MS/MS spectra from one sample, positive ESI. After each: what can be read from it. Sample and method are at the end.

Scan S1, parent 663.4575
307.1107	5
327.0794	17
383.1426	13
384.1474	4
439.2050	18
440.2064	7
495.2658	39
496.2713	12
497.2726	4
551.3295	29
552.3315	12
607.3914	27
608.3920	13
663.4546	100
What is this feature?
Mass differences fit C4H8 to 607.3914. Candidate ion formulas, none certain: C37H63N2O8+ (60% of fragment height). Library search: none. Eluted at 619 s.

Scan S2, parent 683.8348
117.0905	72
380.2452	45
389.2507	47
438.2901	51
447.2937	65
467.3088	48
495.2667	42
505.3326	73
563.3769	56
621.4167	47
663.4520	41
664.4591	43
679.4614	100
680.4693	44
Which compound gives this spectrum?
Small ions: 117.0905 C6H13O2+. Formula: undetermined. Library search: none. Eluted at 621 s.

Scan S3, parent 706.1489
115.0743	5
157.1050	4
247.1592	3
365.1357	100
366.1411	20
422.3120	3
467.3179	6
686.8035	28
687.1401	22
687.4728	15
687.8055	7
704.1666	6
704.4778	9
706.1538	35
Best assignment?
Formula: undetermined. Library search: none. Eluted at 623 s.

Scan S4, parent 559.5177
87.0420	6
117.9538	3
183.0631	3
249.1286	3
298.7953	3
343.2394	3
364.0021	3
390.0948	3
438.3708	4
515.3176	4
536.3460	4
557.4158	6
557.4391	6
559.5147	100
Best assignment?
Ion formula C34H68N2NaO2+; adduct and structure open. Another ion of the same compound would help confirm this. Eluted at 624 s.

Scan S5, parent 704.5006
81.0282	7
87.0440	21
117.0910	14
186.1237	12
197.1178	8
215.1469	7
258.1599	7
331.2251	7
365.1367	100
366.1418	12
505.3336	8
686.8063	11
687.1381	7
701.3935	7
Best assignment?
Small ions: 117.0910 C6H13O2+, 87.0440 C4H7O2+. Formula: undetermined. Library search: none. Eluted at 627 s.

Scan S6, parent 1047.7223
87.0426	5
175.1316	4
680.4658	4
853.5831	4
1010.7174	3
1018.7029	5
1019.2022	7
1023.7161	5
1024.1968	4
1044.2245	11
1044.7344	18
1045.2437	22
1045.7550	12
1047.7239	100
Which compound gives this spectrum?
Small ions: 87.0426 C4H7O2+. Formula: undetermined. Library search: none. Eluted at 628 s.

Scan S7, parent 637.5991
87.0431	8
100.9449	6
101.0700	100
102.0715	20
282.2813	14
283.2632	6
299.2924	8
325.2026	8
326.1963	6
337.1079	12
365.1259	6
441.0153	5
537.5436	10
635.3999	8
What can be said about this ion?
Likely inorganic or metal-containing ion. This scan alone may not settle the call. Eluted at 628 s.

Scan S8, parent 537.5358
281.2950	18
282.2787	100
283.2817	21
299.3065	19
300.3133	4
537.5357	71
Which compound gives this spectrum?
Candidate ion formulas, none certain: C34H69N2O2+ (34% of fragment height). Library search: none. Eluted at 628 s.

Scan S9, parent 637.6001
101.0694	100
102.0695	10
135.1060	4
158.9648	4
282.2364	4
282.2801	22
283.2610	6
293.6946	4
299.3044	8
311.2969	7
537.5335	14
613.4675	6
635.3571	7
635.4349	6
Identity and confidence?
Likely inorganic or metal-containing ion. This scan alone may not settle the call. Eluted at 629 s.

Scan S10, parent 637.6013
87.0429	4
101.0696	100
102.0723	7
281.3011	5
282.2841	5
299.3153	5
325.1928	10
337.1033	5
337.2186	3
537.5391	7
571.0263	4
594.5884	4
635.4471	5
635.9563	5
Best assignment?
Likely inorganic or metal-containing ion. This scan alone may not settle the call. Eluted at 630 s.

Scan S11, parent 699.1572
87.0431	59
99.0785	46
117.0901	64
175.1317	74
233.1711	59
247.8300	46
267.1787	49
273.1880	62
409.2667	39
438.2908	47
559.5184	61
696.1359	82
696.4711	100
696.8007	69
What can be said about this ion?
Small ions: 117.0901 C6H13O2+, 87.0431 C4H7O2+. Formula: undetermined. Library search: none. Eluted at 631 s.

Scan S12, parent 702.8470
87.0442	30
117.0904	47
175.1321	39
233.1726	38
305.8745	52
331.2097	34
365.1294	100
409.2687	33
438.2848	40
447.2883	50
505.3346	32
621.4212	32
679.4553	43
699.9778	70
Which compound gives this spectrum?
Small ions: 117.0904 C6H13O2+, 87.0442 C4H7O2+. Formula: undetermined. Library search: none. Eluted at 631 s.

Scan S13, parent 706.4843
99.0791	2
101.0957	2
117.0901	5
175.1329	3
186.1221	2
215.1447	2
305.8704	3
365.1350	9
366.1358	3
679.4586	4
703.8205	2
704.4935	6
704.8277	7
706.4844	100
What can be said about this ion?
Small ions: 101.0957 C6H13O+. Formula: undetermined. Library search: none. Eluted at 633 s.

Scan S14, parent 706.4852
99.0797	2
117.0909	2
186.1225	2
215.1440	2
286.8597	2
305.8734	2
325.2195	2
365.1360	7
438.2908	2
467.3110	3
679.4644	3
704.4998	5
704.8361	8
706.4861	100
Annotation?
Small ions: 117.0909 C6H13O2+, 99.0797 C6H11O+. Formula: undetermined. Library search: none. Eluted at 635 s.

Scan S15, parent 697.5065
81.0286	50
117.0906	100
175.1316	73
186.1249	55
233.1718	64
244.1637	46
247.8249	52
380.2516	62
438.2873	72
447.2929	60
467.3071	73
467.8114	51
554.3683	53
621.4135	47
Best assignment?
Small ions: 117.0906 C6H13O2+. Formula: undetermined. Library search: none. Eluted at 635 s.

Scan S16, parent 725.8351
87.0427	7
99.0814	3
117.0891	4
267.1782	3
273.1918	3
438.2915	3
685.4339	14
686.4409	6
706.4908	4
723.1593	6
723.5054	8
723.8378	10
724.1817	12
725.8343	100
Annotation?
Small ions: 87.0427 C4H7O2+. Formula: undetermined. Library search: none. Eluted at 648 s.

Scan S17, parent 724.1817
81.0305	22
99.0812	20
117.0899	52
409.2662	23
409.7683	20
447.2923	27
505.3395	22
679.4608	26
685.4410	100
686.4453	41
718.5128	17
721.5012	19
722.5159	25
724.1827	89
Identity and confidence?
Formula: undetermined. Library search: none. Eluted at 650 s.

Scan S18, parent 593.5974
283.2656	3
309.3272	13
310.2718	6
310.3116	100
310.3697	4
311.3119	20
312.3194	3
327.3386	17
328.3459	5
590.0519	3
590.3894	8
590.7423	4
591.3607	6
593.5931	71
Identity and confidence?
Best ion formula, uncertain: C38H77N2O2+. This scan alone may not settle the call. Eluted at 653 s.

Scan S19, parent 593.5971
309.3249	19	C20H41N2+
310.2628	4
310.3081	100	C20H40NO+
311.3129	12
327.3399	17
329.3490	3
590.3995	6
591.4040	3
593.6010	45
Annotation?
[M+H]+ of C38H76N2O2; a weak lead is CCCCCCCCCCCCCCCCCC(=O)NCCNC(=O)CCCCCCCCCCCCCCCCC or something close to it. This scan alone may not settle the call. Eluted at 654 s.
Structure candidates for C38H76N2O2 [M+H]+, most likely first: CCCCCCCCCCCCCCCCCC(=O)NCCNC(=O)CCCCCCCCCCCCCCCCC 63%; CC(C)CCCCCCCCCCCCCCC(=O)NCCNC(=O)CCCCCCCCCCCCCCC(C)C 4%; other 33%

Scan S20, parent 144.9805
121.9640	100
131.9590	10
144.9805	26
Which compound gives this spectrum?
Likely inorganic or metal-containing ion. Eluted at 659 s.

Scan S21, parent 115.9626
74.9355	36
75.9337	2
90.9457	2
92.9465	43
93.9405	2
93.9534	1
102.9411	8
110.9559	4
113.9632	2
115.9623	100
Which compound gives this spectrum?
Likely inorganic or metal-containing ion. This scan alone may not settle the call. Eluted at 665 s.

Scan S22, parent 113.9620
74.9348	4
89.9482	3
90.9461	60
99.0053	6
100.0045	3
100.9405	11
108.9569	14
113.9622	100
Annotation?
Likely inorganic or metal-containing ion. Eluted at 666 s.

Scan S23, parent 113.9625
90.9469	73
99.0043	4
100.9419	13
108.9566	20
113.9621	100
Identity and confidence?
Likely inorganic or metal-containing ion. Eluted at 666 s.

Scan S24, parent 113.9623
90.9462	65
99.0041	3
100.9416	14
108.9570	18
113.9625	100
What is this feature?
Likely inorganic or metal-containing ion. Eluted at 667 s.

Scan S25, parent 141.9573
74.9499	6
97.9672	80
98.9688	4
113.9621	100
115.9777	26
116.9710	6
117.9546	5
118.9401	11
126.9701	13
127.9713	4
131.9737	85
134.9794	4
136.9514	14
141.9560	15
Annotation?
Likely inorganic or metal-containing ion. Eluted at 671 s.

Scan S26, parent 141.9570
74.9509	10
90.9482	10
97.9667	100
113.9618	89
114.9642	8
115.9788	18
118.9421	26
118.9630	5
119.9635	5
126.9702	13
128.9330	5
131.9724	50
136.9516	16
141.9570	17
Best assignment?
Likely inorganic or metal-containing ion. Eluted at 673 s.

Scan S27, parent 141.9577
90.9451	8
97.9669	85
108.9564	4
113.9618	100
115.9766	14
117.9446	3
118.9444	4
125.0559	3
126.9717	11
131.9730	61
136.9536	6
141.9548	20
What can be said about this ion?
Likely inorganic or metal-containing ion. Eluted at 674 s.

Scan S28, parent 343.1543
105.0317	31
163.0739	100	C10H11O2+
164.0772	18
231.9054	3
287.8611	3
300.8786	4
332.8441	4
Annotation?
[M+H]+ of C20H22O5; a weak lead is Di(propylene glycol) dibenzoate, CC(COCC(C)OC(=O)c1ccccc1)OC(=O)c1ccccc1 or something close to it. This scan alone may not settle the call. Eluted at 676 s.
Structure candidates for C20H22O5 [M+H]+, most likely first: Di(propylene glycol) dibenzoate, CC(COCC(C)OC(=O)c1ccccc1)OC(=O)c1ccccc1 47%; 2-(2-benzoyloxypropoxy)propyl benzoate, CC(COC(=O)c1ccccc1)OCC(C)OC(=O)c1ccccc1 7%; 3-(3-benzoyloxypropoxy)propyl benzoate, O=C(OCCCOCCCOC(=O)c1ccccc1)c1ccccc1 5%; other 41%

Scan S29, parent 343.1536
105.0324	33	C7H5O+
163.0747	100	C10H11O2+
164.0741	14
229.8698	3
256.9074	4
297.8798	4
304.0648	3
305.8643	3
310.8768	3
318.8889	3
319.9835	4
322.8204	4
324.8099	3
Best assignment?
[M+H]+ of C20H22O5; probably Di(propylene glycol) dibenzoate, CC(COCC(C)OC(=O)c1ccccc1)OC(=O)c1ccccc1 or a near isomer. This scan alone may not settle the call. Eluted at 676 s.
Structure candidates for C20H22O5 [M+H]+, most likely first: Di(propylene glycol) dibenzoate, CC(COCC(C)OC(=O)c1ccccc1)OC(=O)c1ccccc1 47%; 2-(2-benzoyloxypropoxy)propyl benzoate, CC(COC(=O)c1ccccc1)OCC(C)OC(=O)c1ccccc1 7%; 3-(3-benzoyloxypropoxy)propyl benzoate, O=C(OCCCOCCCOC(=O)c1ccccc1)c1ccccc1 5%; other 41%

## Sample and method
Organism: Homo sapiens
MS platform: maXis
Sample metadata: material: feces
Study: Danone fermentation study
